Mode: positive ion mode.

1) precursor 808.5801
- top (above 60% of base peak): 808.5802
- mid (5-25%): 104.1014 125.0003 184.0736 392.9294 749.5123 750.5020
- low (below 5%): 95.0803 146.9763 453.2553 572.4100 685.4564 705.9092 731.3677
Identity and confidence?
Ion C46H83NO8P+, likely [M+H]+ of C46H82NO8P; structure open. Retention 8.8 min.

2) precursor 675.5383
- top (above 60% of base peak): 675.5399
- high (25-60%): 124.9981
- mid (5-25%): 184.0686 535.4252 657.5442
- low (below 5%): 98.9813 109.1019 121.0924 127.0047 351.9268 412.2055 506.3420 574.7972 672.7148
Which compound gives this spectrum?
Ion C37H76N2O6P+, likely [M+H]+ of C37H75N2O6P; structure open. Retention 9.0 min.

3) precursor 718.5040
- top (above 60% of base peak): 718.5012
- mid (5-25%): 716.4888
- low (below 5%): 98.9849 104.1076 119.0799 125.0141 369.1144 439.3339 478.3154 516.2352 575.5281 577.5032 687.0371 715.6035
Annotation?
By mass alone: 119.0799 C4H11N2O2+, 104.1076 C5H14NO+. Possible markers: 104.1076 (choline). Formula: undetermined. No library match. Retention 9.0 min.

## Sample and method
Organism: Homo sapiens
MS platform: micrOTOF-Q II
Study design: Metabolomics and lipidomics of cells infected with SARS-CoV-2 to find biomarkers of the inflammatory condition.
Sample: method: HPLC-MS, micrOTOF-Q II
Data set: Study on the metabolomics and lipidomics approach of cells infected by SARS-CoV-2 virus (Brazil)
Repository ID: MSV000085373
